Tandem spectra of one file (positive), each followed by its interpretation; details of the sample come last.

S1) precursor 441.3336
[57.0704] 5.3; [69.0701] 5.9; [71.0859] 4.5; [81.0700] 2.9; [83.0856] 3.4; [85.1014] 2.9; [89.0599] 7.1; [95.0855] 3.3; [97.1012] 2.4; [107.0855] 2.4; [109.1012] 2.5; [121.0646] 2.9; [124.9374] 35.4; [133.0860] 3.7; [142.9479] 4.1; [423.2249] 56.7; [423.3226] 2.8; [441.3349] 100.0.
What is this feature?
Tentative composition C27H46NaO3+. This ion alone may not settle the call. Eluted at 418 s.

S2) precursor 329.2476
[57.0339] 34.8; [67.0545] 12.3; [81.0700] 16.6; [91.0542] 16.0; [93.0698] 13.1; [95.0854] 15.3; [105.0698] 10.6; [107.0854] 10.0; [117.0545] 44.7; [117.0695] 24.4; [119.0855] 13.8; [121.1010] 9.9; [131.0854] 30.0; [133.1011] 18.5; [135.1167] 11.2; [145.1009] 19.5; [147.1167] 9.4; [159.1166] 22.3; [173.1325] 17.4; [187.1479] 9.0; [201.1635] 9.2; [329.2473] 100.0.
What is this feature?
Composition C22H33O2+; not identified further. Eluted at 402 s.
Peak formulas, by exact mass: 57.0339: C3H5O+; 67.0545: C5H7+; 81.0700: C6H9+; 91.0542: C7H7+; 93.0698: C7H9+; 95.0854: C7H11+; 105.0698: C8H9+; 107.0854: C8H11+; 117.0695: C9H9+; 119.0855: C9H11+; 121.1010: C9H13+; 131.0854: C10H11+; 133.1011: C10H13+; 135.1167: C10H15+; 145.1009: C11H13+; 147.1167: C11H15+; 159.1166: C12H15+; 173.1325: C13H17+; 187.1479: C14H19+; 201.1635: C15H21+; 329.2473: C22H33O2+ precursor

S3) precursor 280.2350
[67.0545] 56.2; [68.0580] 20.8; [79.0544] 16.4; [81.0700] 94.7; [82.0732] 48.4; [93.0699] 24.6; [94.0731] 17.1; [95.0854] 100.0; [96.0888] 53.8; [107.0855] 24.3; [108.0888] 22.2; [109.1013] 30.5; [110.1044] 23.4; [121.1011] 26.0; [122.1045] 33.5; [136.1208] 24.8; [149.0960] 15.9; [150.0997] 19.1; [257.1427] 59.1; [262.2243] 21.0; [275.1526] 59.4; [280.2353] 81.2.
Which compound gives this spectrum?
Composition C18H31O2+; not identified further. The selected precursor is its M+1 isotope peak. Eluted at 406 s.

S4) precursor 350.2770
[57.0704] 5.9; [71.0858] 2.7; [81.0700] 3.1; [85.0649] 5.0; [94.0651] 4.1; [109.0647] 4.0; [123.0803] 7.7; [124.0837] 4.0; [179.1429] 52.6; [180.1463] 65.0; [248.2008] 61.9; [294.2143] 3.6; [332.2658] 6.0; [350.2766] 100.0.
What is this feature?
Composition C22H37O3+; not identified further. The selected precursor is its M+1 isotope peak. Eluted at 420 s.

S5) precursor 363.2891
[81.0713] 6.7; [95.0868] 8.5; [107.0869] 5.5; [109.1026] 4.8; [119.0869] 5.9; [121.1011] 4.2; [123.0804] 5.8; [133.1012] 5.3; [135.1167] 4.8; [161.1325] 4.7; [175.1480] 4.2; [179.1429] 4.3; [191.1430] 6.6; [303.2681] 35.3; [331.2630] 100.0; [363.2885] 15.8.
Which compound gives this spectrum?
Likely formula C23H38O3 ([M+H]+, ion C23H39O3+). Eluted at 418 s.
Peak formulas, by exact mass: 121.1011: C9H13+; 123.0804: C8H11O+; 133.1012: C10H13+; 135.1167: C10H15+; 161.1325: C12H17+; 175.1480: C13H19+; 179.1429: C12H19O+; 191.1430: C13H19O+; 303.2681: C21H35O+ loss of C2H4O2; 331.2630: C22H35O2+ loss of CH4O; 363.2885: C23H39O3+ precursor

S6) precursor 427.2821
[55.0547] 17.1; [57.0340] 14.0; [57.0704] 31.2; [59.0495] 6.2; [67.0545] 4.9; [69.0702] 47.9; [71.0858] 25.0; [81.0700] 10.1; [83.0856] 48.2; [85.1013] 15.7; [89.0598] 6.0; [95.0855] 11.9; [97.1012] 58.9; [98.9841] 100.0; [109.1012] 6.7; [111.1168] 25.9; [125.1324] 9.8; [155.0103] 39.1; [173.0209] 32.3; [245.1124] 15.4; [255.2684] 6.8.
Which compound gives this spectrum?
By mass alone: 125.1324 C9H17+, 111.1168 C8H15+, 109.1012 C8H13+, 97.1012 C7H13+, 95.0855 C7H11+, 89.0598 C4H9O2+, 85.1013 C6H13+, 83.0856 C6H11+, 81.0700 C6H9+, 71.0858 C5H11+, 69.0702 C5H9+, 59.0495 C3H7O+, 57.0704 C4H9+. Tentative formulas, best first: C20H44O7P+ (88% of fragment height). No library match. Eluted at 396 s.

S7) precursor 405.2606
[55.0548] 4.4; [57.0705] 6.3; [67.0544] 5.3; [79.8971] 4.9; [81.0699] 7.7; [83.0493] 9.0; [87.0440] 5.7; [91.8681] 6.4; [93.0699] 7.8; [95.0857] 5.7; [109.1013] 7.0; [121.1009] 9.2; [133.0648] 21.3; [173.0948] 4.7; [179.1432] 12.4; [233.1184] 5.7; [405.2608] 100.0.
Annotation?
Likely formula C22H38O5 ([M+Na]+, ion C22H38NaO5+). This scan alone may not settle the call. Eluted at 409 s.
Peak formulas, by exact mass: 55.0548: C4H7+; 57.0705: C4H9+; 67.0544: C5H7+; 81.0699: C6H9+; 83.0493: C5H7O+; 87.0440: C4H7O2+; 93.0699: C7H9+; 95.0857: C7H11+; 109.1013: C8H13+; 121.1009: C9H13+; 133.0648: C9H9O+; 179.1432: C12H19O+; 405.2608: C22H38NaO5+ precursor
Possible structures for C22H38O5 [M+Na]+ (probability): CCCCCC(C=CC1C(OC)CC(O)C1CC=CCCCC(=O)O)OC 11%; COC1(C=CCCCCCCO)CCCC1(CC=CCCCC(=O)O)OC 6%; COC1CCC(CC=CCCCC(=O)O)(OC)C1C=CCCCCCCO 3%; not listed 80%

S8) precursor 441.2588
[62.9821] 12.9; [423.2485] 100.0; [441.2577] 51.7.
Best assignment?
Neutral losses: H2O to 423.2485. Tentative formulas, best first: C22H37N2O7+ (75% of fragment height). The first would be C22H36N2O7 as [M+H]+. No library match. Eluted at 422 s.

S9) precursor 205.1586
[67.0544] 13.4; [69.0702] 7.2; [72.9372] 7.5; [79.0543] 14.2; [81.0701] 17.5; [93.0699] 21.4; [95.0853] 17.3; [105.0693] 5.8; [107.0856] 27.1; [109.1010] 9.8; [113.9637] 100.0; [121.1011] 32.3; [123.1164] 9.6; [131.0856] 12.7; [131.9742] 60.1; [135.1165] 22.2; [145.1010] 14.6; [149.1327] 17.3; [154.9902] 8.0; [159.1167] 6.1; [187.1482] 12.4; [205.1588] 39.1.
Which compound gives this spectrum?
Composition C14H21O+; not identified further. Eluted at 413 s.
Peak formulas, by exact mass: 67.0544: C5H7+; 69.0702: C5H9+; 79.0543: C6H7+; 81.0701: C6H9+; 93.0699: C7H9+; 95.0853: C7H11+; 105.0693: C8H9+; 107.0856: C8H11+ loss of C6H10O; 109.1010: C8H13+ loss of C6H8O; 121.1011: C9H13+ loss of C5H8O; 123.1164: C9H15+ loss of C5H6O; 131.0856: C10H11+ loss of C4H10O; 135.1165: C10H15+ loss of C4H6O; 145.1010: C11H13+ loss of C3H8O; 149.1327: C11H17+ loss of C3H4O; 159.1167: C12H15+ loss of C2H6O; 187.1482: C14H19+ loss of H2O; 205.1588: C14H21O+ precursor
Possible structures for C14H20O [M+H]+ (probability): 2-Benzylidene-1-heptanol, CCCCCC(=Cc1ccccc1)CO 12%; not listed 88%

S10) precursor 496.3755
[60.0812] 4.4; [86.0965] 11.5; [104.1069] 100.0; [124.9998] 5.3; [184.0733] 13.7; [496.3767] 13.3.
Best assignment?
Likely the lipid LPC O-17:0 (C25H54NO6P, [M+H]+). Eluted at 405 s.
Peak formulas, by exact mass: 60.0812: C3H10N+; 86.0965: C5H12N+; 104.1069: C5H14NO+; 124.9998: C2H6O4P+; 184.0733: C5H15NO4P+; 496.3767: C25H55NO6P+ precursor

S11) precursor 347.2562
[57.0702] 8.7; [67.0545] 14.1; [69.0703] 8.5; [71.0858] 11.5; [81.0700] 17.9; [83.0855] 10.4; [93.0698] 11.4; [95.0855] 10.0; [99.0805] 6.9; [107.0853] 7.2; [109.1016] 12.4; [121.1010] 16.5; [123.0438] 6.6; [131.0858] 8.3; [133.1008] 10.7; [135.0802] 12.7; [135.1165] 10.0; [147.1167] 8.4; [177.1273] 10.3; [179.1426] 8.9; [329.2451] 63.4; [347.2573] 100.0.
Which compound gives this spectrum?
Tentative composition C20H36NaO3+. This ion alone may not settle the call. Eluted at 410 s.
Peak formulas, by exact mass: 57.0702: C4H9+; 67.0545: C5H7+; 69.0703: C5H9+; 71.0858: C5H11+; 81.0700: C6H9+; 83.0855: C6H11+; 93.0698: C7H9+; 95.0855: C7H11+; 99.0805: C6H11O+; 107.0853: C8H11+; 109.1016: C8H13+; 121.1010: C9H13+; 123.0438: C7H7O2+; 131.0858: C10H11+; 133.1008: C10H13+; 135.0802: C9H11O+; 135.1165: C10H15+; 147.1167: C11H15+; 177.1273: C12H17O+; 179.1426: C12H19O+; 329.2451: C20H34NaO2+ loss of H2O; 347.2573: C20H36NaO3+ precursor

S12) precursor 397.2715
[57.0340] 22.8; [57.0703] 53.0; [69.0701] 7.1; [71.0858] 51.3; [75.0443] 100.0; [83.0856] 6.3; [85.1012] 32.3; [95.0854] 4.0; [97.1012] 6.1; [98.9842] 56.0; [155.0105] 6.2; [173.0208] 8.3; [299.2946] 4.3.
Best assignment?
Tentatively the lipid LPA O-16:0 (C19H41O6P, [M+H]+). Eluted at 411 s.
Peak formulas, by exact mass: 57.0340: C3H5O+; 57.0703: C4H9+; 69.0701: C5H9+; 71.0858: C5H11+; 75.0443: C3H7O2+; 83.0856: C6H11+; 85.1012: C6H13+; 95.0854: C7H11+; 97.1012: C7H13+; 98.9842: H4O4P+; 155.0105: C3H8O5P+; 173.0208: C3H10O6P+; 299.2946: C19H39O2+ loss of H3PO4

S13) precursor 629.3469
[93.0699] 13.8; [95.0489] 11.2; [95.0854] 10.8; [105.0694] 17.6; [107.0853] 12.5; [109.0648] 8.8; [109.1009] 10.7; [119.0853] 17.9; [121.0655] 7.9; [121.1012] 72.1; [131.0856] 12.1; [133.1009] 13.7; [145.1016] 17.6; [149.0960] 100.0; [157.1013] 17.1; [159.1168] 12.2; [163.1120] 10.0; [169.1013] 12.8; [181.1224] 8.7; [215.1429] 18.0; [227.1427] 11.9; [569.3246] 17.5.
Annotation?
Neutral losses: C2H4O2 to 569.3246. Tentative formulas, best first: C39H49O7+ (100% of fragment height). The first would be C39H48O7 as [M+H]+. If C39H49O7+: assigned ions: 569.3246 C37H45O5+, 227.1427 C16H19O+, 215.1429 C15H19O+, 181.1224 C11H17O2+, 169.1013 C13H13+, 163.1120 C11H15O+, 159.1168 C12H15+, 157.1013 C12H13+, 149.0960 C10H13O+, 145.1016 C11H13+, 133.1009 C10H13+, 131.0856 C10H11+, 121.1012 C9H13+, 121.0655 C8H9O+, 119.0853 C9H11+, 109.1009 C8H13+, 109.0648 C7H9O+, 107.0853 C8H11+, 105.0694 C8H9+, 95.0854 C7H11+, 95.0489 C6H7O+, 93.0699 C7H9+. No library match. Eluted at 396 s.

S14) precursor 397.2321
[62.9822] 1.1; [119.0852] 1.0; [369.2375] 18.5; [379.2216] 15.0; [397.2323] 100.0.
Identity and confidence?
Neutral losses: H2O to 379.2216, CO to 369.2375. Tentative formulas, best first: C20H33N2O6+ (78% of fragment height). The first would be C20H32N2O6 as [M+H]+. If C20H33N2O6+: assigned ions: 379.2216 C20H31N2O5+, 369.2375 C19H33N2O5+, 119.0852 C9H11+. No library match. Eluted at 406 s.

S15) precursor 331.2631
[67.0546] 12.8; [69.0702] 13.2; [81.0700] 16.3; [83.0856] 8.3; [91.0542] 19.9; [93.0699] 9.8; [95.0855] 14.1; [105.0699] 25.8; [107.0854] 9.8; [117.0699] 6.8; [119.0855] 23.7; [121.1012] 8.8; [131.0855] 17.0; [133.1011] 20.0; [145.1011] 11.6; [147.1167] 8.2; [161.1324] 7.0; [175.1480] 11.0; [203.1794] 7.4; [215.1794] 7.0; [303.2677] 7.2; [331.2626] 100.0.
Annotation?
Likely formula C22H34O2 ([M+H]+, ion C22H35O2+). Class: Fatty Acyls. Eluted at 424 s.
Peak formulas, by exact mass: 67.0546: C5H7+; 69.0702: C5H9+; 81.0700: C6H9+; 83.0856: C6H11+; 91.0542: C7H7+; 93.0699: C7H9+; 95.0855: C7H11+; 105.0699: C8H9+; 107.0854: C8H11+; 117.0699: C9H9+; 119.0855: C9H11+; 121.1012: C9H13+; 131.0855: C10H11+; 133.1011: C10H13+; 145.1011: C11H13+; 147.1167: C11H15+; 161.1324: C12H17+; 175.1480: C13H19+; 203.1794: C15H23+; 215.1794: C16H23+; 303.2677: C21H35O+ loss of CO; 331.2626: C22H35O2+ precursor

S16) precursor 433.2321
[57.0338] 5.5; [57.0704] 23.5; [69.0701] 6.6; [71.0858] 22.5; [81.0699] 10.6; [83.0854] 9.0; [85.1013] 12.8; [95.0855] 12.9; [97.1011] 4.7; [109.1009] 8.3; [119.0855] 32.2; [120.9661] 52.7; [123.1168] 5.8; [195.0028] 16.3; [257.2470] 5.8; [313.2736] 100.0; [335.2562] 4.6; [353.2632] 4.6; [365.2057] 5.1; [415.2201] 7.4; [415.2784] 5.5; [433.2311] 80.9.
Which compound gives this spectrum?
Composition C19H39NaO7P+; not identified further. Eluted at 398 s.

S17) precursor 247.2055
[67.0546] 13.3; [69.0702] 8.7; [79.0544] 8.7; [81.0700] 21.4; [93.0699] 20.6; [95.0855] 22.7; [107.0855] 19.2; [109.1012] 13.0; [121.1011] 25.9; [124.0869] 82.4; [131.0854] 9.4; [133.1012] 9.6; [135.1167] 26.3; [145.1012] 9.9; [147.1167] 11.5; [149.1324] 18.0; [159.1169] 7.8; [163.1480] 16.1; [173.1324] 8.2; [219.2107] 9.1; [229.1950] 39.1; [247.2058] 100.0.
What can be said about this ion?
Composition C17H27O+; not identified further. Eluted at 423 s.
Peak formulas, by exact mass: 67.0546: C5H7+; 69.0702: C5H9+; 79.0544: C6H7+; 81.0700: C6H9+; 93.0699: C7H9+; 95.0855: C7H11+; 107.0855: C8H11+; 109.1012: C8H13+; 121.1011: C9H13+; 131.0854: C10H11+; 133.1012: C10H13+; 135.1167: C10H15+; 145.1012: C11H13+; 147.1167: C11H15+; 149.1324: C11H17+ loss of C6H10O; 159.1169: C12H15+ loss of C5H12O; 163.1480: C12H19+ loss of C5H8O; 173.1324: C13H17+ loss of C4H10O; 219.2107: C16H27+ loss of CO; 229.1950: C17H25+ loss of H2O; 247.2058: C17H27O+ precursor

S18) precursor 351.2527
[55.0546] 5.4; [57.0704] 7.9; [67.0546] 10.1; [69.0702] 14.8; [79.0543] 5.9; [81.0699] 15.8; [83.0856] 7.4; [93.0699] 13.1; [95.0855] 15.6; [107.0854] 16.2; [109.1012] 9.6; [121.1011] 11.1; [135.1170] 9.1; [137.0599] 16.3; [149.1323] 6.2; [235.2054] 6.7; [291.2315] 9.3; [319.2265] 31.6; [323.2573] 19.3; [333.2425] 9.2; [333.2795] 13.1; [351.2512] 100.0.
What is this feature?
[M+H]+ of C21H34O4; probably 10-Gingerol, CCCCCCCCCC(O)CC(=O)CCc1ccc(O)c(OC)c1 or a near isomer. Eluted at 412 s.
Peak formulas, by exact mass: 55.0546: C4H7+; 57.0704: C4H9+; 67.0546: C5H7+; 69.0702: C5H9+; 79.0543: C6H7+; 81.0699: C6H9+; 83.0856: C6H11+; 93.0699: C7H9+; 95.0855: C7H11+; 107.0854: C8H11+; 109.1012: C8H13+; 121.1011: C9H13+; 135.1170: C10H15+; 137.0599: C8H9O2+; 149.1323: C11H17+; 235.2054: C16H27O+; 291.2315: C19H31O2+ loss of C2H4O2; 319.2265: C20H31O3+ loss of CH4O; 323.2573: C20H35O3+ loss of CO; 333.2425: C21H33O3+ loss of H2O; 351.2512: C21H35O4+ precursor
Possible structures for C21H34O4 [M+H]+ (probability): 10-Gingerol, CCCCCCCCCC(O)CC(=O)CCc1ccc(O)c(OC)c1 80%; methyl 8-[5-(3-oxooctyl)furan-2-yl]octanoate, CCCCCC(=O)CCc1ccc(CCCCCCCC(=O)OC)o1 5%; not listed 15%

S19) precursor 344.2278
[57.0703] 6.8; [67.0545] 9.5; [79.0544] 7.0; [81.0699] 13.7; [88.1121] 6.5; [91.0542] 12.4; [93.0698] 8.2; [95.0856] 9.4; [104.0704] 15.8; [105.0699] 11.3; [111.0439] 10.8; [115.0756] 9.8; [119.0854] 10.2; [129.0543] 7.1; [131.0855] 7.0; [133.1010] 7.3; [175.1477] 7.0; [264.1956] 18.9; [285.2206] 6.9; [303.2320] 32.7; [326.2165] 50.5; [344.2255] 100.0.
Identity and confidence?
Tentative composition C20H32NaO3+. The selected precursor is its M+1 isotope peak. Eluted at 398 s.

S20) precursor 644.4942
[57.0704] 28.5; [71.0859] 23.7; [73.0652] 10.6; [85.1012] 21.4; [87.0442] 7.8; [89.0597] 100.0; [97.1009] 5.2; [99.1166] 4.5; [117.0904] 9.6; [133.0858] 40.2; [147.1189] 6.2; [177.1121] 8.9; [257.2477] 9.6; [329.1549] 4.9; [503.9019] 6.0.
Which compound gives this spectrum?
Tentatively CCCCCCCCCCCCOCCOCCOCCOCCOCCOCCOCCOCCOCCOCCO or a related isomer (C32H66O11, [M+NH4]+). Class: Organooxygen compounds. Eluted at 425 s.
Peak formulas, by exact mass: 57.0704: C4H9+; 71.0859: C5H11+; 73.0652: C4H9O+; 85.1012: C6H13+; 87.0442: C4H7O2+; 89.0597: C4H9O2+; 97.1009: C7H13+; 99.1166: C7H15+; 117.0904: C6H13O2+; 133.0858: C6H13O3+; 177.1121: C8H17O4+; 257.2477: C16H33O2+
Possible structures for C32H66O11 [M+NH4]+ (probability): CCCCCCCCCCCCOCCOCCOCCOCCOCCOCCOCCOCCOCCOCCO 53%; not listed 47%

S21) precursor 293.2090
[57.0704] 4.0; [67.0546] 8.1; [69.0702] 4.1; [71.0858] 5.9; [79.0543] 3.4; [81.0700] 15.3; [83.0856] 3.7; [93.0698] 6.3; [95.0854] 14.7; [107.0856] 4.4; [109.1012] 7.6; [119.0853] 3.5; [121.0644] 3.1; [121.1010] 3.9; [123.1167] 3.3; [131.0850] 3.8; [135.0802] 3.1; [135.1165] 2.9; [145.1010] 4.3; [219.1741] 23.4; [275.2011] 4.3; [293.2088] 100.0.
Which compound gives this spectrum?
By mass alone: 145.1010 C11H13+, 135.1165 C10H15+, 135.0802 C9H11O+, 131.0850 C10H11+, 123.1167 C9H15+, 121.1010 C9H13+, 121.0644 C8H9O+, 119.0853 C9H11+, 109.1012 C8H13+, 95.0854 C7H11+, 93.0698 C7H9+, 83.0856 C6H11+, 81.0700 C6H9+, 79.0543 C6H7+, 71.0858 C5H11+, 69.0702 C5H9+, 67.0546 C5H7+. Tentative formulas, best first: C16H30NaO3+ (92% of fragment height). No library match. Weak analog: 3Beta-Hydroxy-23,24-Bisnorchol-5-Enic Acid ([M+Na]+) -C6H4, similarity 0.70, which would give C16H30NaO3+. Eluted at 400 s.

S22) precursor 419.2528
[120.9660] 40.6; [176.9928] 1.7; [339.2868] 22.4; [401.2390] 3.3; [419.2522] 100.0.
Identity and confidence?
Composition C19H41NaO6P+; not identified further. Eluted at 415 s.

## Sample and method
Source given for the study: environmental samples
MS platform: Q Exactive
Sample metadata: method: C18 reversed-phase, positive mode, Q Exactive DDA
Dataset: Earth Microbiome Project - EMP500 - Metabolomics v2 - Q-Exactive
